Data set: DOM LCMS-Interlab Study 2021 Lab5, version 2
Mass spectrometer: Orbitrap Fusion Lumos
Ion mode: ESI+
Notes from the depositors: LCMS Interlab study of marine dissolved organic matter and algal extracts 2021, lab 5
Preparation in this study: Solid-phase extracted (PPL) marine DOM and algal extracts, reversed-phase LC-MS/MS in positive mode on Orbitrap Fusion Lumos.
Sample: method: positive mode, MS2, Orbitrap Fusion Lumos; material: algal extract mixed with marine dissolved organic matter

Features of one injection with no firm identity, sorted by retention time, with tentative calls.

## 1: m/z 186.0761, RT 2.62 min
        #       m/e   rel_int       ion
        1  123.0802       100
        2  138.0548        94 C7H8NO2+ (loss of CH4O2)
        3  151.0752        63
        4  144.0653        52 C6H10NO3+ (loss of C2H2O)
        5  126.0548        44 C6H8NO2+ (loss of C2H4O2)
        6   96.0441        29 C5H6NO+ (loss of C3H6O3)
        7  105.0697        28
        8   95.0853        27 C7H11+ (loss of CHNO4)
        9   98.0598        24 C5H8NO+ (loss of C3H4O3)
       10  186.0759        22 C8H12NO4+ (precursor)
       11  168.1017        19
       12   81.0696        17   C6H9+
       13   84.0441        16 C4H6NO+
       14   79.0540        13   C6H7+
       15  168.0654        13 C8H10NO3+ (loss of H2O)
       16   97.0282        10 C5H5O2+ (loss of C3H7NO2)
       17  109.0282        10 C6H5O2+ (loss of C2H7NO2)
       18   81.0332         8  C5H5O+
       19  127.0388         7 C6H7O3+ (loss of C2H5NO)
       20   70.0649         7  C4H8N+
       21   69.0333         7  C4H5O+
       22   56.0494         7  C3H6N+
       23   80.0492         7  C5H6N+
       24   55.0541         7   C4H7+
       25  133.0647         7
       26   60.0443         6 C2H6NO+
       27  126.0912         6
       28  126.1276         5
       29   67.0541         5   C5H7+
       30  140.1068         5
       31  154.0861         5
       32   99.0438         4 C5H7O2+ (loss of C3H5NO2)
       33  114.0547         4 C5H8NO2+ (loss of C3H4O2)
       34  108.0442         4 C6H6NO+ (loss of C2H6O3)
       35  116.0702         4
       36   55.0178         4
Which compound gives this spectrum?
C8H12NO4+; most likely C8H15NO6 as [M+H-2H2O]+. No structure assigned.

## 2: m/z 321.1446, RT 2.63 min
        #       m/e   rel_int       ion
        1  291.0976       100 C14H15N2O5+ (loss of C2H6)
        2  305.1135        91 C15H17N2O5+ (loss of CH4)
        3  305.1497        53
        4  277.1189        38
        5  261.1234        32 C14H17N2O3+ (loss of C2H4O2)
        6  166.0860        19 C9H12NO2+
        7  306.0970        19
        8  263.1030        18 C13H15N2O4+ (loss of C3H6O)
        9   69.0333        18  C4H5O+
       10  291.1341        17 C15H19N2O4+ (loss of CH2O)
       11  278.1024        15 C14H16NO5+ (loss of C2H5N)
       12  259.1080        15 C14H15N2O3+ (loss of C2H6O2)
       13  231.1131        15 C13H15N2O2+ (loss of C3H6O3)
       14  260.0917        15 C14H14NO4+ (loss of C2H7NO)
       15  153.0407        14
       16  287.1029        14 C15H15N2O4+ (loss of CH6O)
       17  273.1238        13 C15H17N2O3+ (loss of CH4O2)
       18  234.1123        13 C13H16NO3+ (loss of C3H5NO2)
       19  138.0912        12 C8H12NO+
       20  287.1396        12
       21  110.0598        12 C6H8NO+
       22  218.0810        11 C12H12NO3+
       23  189.0909        11 C12H13O2+
       24  188.1068        11 C12H14NO+
       25  233.1286        11 C13H17N2O2+ (loss of C3H4O3)
       26  175.0752        11 C11H11O2+
       27  306.1340        11
       28  217.0857        11 C13H13O3+
       29  249.1241        10
       30  173.0960        10 C12H13O+
       31  277.1549        10 C15H21N2O3+ (loss of CO2)
       32  124.0754        10 C7H10NO+
       33  231.1014        10 C14H15O3+ (loss of C2H6N2O2)
       34  263.1394        10 C14H19N2O3+ (loss of C2H2O2)
       35  154.0498         9 C7H8NO3+
       36  259.0958         9 C15H15O4+ (loss of CH6N2O)
What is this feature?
C16H21N2O5+; most likely C16H20N2O5 as [M+H]+. No structure assigned.

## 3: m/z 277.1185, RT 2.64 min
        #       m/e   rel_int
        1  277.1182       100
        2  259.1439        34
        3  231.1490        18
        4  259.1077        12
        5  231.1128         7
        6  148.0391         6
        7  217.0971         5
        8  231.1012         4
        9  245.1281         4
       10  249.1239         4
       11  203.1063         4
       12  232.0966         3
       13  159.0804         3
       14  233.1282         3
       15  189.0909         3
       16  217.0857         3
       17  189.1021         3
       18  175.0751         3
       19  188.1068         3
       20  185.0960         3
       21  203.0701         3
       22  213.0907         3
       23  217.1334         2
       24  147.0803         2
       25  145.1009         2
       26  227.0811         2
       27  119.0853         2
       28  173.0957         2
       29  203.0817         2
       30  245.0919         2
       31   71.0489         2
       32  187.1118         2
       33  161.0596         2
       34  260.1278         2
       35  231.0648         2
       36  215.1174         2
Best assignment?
Best ion formula, uncertain: C14H17N2O4+. This scan alone may not settle the call.
